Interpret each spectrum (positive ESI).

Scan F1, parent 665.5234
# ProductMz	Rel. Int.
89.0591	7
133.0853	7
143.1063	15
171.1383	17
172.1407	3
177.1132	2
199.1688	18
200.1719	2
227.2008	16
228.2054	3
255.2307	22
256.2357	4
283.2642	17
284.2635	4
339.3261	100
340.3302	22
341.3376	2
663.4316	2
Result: Small ions: 143.1063 C8H15O2+, 133.0853 C6H13O3+, 89.0591 C4H9O2+. No formula scored well. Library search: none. Retention 487 s.

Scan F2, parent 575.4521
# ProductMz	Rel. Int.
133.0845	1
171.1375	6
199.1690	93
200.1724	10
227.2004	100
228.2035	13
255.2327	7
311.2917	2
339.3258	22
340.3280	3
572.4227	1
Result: Best ion formula, uncertain: C32H63O8+. Retention 489 s.

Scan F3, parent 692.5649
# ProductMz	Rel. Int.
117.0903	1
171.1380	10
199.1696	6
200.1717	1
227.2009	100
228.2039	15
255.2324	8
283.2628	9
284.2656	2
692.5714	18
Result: Best ion formula, uncertain: C38H78NO9+. This scan alone may not settle the call. Retention 515 s.

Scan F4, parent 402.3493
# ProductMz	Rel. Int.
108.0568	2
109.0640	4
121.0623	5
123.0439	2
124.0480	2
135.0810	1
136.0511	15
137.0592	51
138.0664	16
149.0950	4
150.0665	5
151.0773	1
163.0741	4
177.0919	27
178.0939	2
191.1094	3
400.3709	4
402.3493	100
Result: Small ions: 149.0950 C10H13O+, 137.0592 C8H9O2+, 109.0640 C7H9O+. No formula scored well. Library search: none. Retention 520 s.

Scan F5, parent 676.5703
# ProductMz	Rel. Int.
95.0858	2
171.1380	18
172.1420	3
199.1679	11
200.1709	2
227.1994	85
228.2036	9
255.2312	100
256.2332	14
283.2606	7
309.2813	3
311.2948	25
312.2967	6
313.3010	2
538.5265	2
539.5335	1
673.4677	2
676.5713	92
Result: Best ion formula, uncertain: C38H78NO8+. This scan alone may not settle the call. Retention 546 s.
Structure candidates for C38H74O8 [M+NH4]+, most likely first: CCCCCCCCCCCCCCCC(=O)OCCOCCOCCOCCOCCOC(=O)CCCCCCCCCCC, p=0.37 | not listed, p=0.63

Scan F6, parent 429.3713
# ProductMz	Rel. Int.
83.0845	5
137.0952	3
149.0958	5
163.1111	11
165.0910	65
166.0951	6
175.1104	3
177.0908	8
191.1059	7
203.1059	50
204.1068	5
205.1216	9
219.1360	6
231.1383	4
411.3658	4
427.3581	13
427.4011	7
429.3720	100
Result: The ion is C29H49O2+. This scan alone may not settle the call. Retention 548 s.
Structure candidates for C29H48O2 [M+H]+, most likely first: Cc1c(C)c2c(c(C)c1O)C=CC(C)(CCCC(C)CCCC(C)CCCC(C)C)O2, p=0.30 | C=C(C)C(CCC(C)CCCC(C)C)CCC1(C)CCc2c(C)c(O)c(C)c(C)c2O1, p=0.03 | not listed, p=0.67

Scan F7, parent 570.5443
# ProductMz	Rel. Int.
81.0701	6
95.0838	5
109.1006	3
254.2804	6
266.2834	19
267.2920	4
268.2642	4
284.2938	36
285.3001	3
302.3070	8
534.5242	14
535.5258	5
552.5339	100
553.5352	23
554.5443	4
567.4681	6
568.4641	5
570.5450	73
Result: Tentatively the lipid Cer 35:0;O3 (C35H71NO4, [M+H]+). Retention 548 s.

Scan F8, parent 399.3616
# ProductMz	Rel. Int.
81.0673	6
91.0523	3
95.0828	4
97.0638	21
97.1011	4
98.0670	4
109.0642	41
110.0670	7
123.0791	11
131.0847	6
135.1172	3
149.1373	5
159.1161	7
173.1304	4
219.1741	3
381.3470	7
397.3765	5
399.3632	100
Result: Small ions: 159.1161 C12H15+, 131.0847 C10H11+, 109.0642 C7H9O+, 97.1011 C7H13+. Tentative formulas, best first: C28H47O+ (40% of fragment height). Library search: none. Retention 551 s.

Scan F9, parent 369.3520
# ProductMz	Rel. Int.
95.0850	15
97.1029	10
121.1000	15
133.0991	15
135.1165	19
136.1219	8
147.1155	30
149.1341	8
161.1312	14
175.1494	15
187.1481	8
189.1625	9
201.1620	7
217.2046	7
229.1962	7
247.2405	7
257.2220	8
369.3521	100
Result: Small ions: 161.1312 C12H17+, 147.1155 C11H15+, 135.1165 C10H15+, 121.1000 C9H13+, 95.0850 C7H11+. No formula scored well. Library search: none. Retention 554 s.

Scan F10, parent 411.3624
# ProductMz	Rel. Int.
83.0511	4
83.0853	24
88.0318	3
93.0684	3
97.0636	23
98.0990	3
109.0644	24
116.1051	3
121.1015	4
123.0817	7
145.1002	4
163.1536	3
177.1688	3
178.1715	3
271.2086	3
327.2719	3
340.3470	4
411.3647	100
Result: Small ions: 145.1002 C11H13+, 109.0644 C7H9O+, 83.0853 C6H11+. No formula scored well. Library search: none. Retention 555 s.

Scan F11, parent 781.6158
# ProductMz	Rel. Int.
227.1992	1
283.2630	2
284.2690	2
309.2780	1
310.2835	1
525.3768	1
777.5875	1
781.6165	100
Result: Best ion formula, uncertain: C44H86NaO9+. This scan alone may not settle the call. Retention 564 s.

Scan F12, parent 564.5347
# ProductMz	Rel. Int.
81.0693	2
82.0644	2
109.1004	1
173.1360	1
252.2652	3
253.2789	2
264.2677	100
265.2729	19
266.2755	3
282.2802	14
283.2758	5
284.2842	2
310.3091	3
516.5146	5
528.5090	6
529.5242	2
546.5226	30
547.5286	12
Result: Neutral losses: H2O to 546.5226. Tentatively the lipid Cer 36:2;O2 (C36H69NO3, [M+H]+). Retention 573 s.

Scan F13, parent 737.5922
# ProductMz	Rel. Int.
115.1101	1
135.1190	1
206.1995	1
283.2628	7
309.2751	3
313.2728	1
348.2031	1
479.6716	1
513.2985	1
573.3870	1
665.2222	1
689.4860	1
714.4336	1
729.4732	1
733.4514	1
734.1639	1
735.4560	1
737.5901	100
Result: Best ion formula, uncertain: C44H81O8+. Retention 574 s.

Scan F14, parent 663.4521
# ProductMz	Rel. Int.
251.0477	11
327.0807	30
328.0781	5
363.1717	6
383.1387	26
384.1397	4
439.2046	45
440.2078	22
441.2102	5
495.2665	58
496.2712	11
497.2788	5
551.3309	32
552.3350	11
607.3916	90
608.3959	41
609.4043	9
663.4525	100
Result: Likely Tris(2,4-di-tert-butylphenyl)phosphate, CC(C)(C)c1ccc(OP(=O)(Oc2ccc(C(C)(C)C)cc2C(C)(C)C)Oc2ccc(C(C)(C)C)cc2C(C)(C)C)c(C(C)(C)C)c1 (C42H63O4P, [M+H]+). Retention 581 s.

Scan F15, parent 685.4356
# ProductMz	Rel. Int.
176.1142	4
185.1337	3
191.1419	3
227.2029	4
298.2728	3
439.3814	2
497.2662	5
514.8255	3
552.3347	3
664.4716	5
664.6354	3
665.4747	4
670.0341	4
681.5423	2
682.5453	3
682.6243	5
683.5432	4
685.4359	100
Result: The ion is C42H63NaO4P+. This ion alone may not settle the call. Retention 581 s.

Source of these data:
Organism: Homo sapiens
Acquired on: maXis
Sample: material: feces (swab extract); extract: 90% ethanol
Data set: AMG 500 09202016
Accession: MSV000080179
